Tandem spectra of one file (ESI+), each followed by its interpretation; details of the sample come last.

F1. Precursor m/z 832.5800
{"ions": [[57.0707,43,"C4H9+"],[67.0545,46,"C5H7+"],[81.0700,50,"C6H9+"],[86.0964,557,"C5H12N+"],[95.0855,59,"C7H11+"],[124.9999,49],[146.9818,748,"C2H5NaO4P+"],[184.0734,999],[649.5164,123],[650.5327,46]]}
Annotation?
Best ion formula, uncertain: C46H84NNaO8P+. Class: Glycerophospholipids. tR 7.0 min.

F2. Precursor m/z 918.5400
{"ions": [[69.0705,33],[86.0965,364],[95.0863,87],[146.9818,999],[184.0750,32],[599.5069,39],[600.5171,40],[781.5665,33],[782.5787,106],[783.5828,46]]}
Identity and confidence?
By mass alone: 95.0863 C7H11+, 86.0965 C5H12N+. tR 6.9 min.

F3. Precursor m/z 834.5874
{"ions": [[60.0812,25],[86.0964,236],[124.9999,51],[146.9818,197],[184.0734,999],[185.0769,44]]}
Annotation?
Tentatively the lipid PC 40:7 (C48H82NO8P, [M+H]+). The selected precursor is its M+2 isotope peak. tR 7.2 min.

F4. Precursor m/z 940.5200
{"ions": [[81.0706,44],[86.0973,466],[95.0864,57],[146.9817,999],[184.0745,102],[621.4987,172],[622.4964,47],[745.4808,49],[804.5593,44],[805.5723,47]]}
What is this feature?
By mass alone: 95.0864 C7H11+, 86.0973 C5H12N+. tR 7.0 min.

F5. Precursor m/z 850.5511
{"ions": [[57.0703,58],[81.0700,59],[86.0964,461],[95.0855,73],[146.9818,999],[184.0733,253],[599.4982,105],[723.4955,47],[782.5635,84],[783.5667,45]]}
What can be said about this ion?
By mass alone: 95.0855 C7H11+, 86.0964 C5H12N+, 81.0700 C6H9+, 57.0703 C4H9+. tR 6.9 min.

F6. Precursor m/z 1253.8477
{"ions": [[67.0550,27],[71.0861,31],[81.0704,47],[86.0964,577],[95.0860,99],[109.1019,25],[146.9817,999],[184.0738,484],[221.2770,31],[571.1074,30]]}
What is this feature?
By mass alone: 95.0860 C7H11+, 86.0964 C5H12N+. tR 7.1 min.

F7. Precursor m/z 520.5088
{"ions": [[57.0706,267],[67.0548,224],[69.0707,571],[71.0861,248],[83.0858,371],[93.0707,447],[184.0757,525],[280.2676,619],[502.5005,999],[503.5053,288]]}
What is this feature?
Mass differences fit H2O to 502.5005. By mass alone: 93.0707 C7H9+, 83.0858 C6H11+, 71.0861 C5H11+, 69.0707 C5H9+, 67.0548 C5H7+, 57.0706 C4H9+. tR 7.0 min.

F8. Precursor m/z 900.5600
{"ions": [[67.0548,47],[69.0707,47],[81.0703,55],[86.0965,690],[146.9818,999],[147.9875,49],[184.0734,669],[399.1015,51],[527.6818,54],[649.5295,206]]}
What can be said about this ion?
By mass alone: 86.0965 C5H12N+, 81.0703 C6H9+. tR 7.1 min.

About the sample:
Organism: Homo sapiens
MS platform: Q Exactive
Preparation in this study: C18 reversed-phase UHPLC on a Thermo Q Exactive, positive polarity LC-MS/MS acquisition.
Material: blood plasma
Method: C18 RP-UHPLC, positive mode, Q Exactive
Project: ONR HumanStudy
Repository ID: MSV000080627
